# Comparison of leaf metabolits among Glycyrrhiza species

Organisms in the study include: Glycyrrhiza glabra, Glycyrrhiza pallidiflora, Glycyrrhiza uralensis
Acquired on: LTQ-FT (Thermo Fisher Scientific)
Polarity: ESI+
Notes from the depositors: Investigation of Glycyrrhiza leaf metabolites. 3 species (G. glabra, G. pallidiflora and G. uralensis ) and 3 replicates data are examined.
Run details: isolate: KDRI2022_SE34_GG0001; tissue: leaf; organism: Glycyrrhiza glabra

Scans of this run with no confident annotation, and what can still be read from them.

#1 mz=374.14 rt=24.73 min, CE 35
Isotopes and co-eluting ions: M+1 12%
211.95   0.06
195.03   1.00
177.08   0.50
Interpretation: Best ion formula, uncertain: C16H24NO9+. The call may need more than this one scan. Estimated probability 0.54.

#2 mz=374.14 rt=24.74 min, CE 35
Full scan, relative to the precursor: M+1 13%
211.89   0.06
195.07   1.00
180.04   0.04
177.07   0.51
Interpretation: Best ion formula, uncertain: C16H24NO9+. The call may need more than this one scan. Estimated probability 0.55.

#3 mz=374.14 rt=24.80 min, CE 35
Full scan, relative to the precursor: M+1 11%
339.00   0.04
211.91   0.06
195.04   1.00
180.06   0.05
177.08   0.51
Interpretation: Best ion formula, uncertain: C16H24NO9+. The call may need more than this one scan.

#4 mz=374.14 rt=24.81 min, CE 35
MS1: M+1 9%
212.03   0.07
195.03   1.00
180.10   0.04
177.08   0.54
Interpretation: Best ion formula, uncertain: C16H24NO9+. The call may need more than this one scan. Estimated probability 0.62.
Possible structures for C16H20O9 [M+NH4]+ (probability): O=C(O)CC(=O)OCC1OC(OCc2ccccc2)C(O)C(O)C1O, p=0.26 | other, p=0.74

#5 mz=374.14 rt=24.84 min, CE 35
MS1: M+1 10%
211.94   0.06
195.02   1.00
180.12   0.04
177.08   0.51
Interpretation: Best ion formula, uncertain: C16H24NO9+. The call may need more than this one scan. Estimated probability 0.59.

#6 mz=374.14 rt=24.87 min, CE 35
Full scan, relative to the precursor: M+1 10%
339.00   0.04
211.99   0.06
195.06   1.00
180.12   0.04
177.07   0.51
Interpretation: Best ion formula, uncertain: C16H24NO9+. The call may need more than this one scan. Estimated probability 0.60.
Possible structures for C16H20O9 [M+NH4]+ (probability): O=C(O)CC(=O)OCC1OC(OCc2ccccc2)C(O)C(O)C1O, p=0.26 | other, p=0.74

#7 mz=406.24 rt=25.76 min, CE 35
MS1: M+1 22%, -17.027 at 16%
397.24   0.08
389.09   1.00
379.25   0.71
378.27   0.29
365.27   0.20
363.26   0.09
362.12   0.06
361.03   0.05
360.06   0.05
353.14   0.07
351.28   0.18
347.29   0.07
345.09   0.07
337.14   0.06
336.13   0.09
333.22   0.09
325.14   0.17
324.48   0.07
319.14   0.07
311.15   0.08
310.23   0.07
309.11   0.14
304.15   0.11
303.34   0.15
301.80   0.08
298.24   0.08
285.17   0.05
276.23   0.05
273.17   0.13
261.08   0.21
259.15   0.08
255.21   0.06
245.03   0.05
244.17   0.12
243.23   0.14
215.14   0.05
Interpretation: Best ion formula, uncertain: C19H36NO8+. The call may need more than this one scan.

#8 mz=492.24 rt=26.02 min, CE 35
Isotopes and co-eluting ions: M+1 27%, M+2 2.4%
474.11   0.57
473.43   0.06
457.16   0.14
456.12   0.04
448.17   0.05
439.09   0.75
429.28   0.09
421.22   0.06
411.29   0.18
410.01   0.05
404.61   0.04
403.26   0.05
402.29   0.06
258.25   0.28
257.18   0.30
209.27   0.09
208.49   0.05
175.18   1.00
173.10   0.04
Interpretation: Best ion formula, uncertain: C23H34N5O7+. The call may need more than this one scan.

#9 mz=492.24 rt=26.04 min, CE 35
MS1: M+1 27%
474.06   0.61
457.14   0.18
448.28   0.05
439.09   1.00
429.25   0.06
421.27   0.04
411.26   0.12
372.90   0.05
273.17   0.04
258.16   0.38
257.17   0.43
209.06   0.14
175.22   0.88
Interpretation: Best ion formula, uncertain: C22H38NO11+. The call may need more than this one scan.

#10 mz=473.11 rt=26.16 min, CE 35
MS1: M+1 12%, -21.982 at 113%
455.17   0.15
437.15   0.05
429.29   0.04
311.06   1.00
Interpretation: Best ion formula, uncertain: C21H22NaO11+. The call may need more than this one scan.

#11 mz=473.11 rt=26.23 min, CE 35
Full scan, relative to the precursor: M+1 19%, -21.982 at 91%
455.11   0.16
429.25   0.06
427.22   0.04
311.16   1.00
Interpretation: Best ion formula, uncertain: C21H22NaO11+. The call may need more than this one scan.

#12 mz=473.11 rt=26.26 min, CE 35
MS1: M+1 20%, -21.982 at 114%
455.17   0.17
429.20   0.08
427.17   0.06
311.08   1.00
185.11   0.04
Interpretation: Best ion formula, uncertain: C21H22NaO11+. The call may need more than this one scan. Estimated probability 0.58.

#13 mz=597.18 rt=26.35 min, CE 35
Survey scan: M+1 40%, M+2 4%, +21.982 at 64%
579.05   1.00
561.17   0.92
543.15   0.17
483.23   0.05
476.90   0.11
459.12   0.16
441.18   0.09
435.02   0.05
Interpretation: Best ion formula, uncertain: C27H33O15+. The call may need more than this one scan.

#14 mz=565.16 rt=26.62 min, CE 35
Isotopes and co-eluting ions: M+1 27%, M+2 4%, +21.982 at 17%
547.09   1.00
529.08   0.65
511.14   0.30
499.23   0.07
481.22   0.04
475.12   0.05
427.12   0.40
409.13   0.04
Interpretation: Best ion formula, uncertain: C26H29O14+. The call may need more than this one scan.

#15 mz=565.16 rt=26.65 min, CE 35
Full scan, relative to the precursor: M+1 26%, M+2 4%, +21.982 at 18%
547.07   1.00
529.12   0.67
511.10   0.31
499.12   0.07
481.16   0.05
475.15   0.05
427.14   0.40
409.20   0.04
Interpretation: Best ion formula, uncertain: C26H29O14+. The call may need more than this one scan.

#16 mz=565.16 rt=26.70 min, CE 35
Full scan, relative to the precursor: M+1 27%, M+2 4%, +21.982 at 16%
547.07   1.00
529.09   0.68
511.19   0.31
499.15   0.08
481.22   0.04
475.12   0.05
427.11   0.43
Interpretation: Best ion formula, uncertain: C26H29O14+. The call may need more than this one scan.
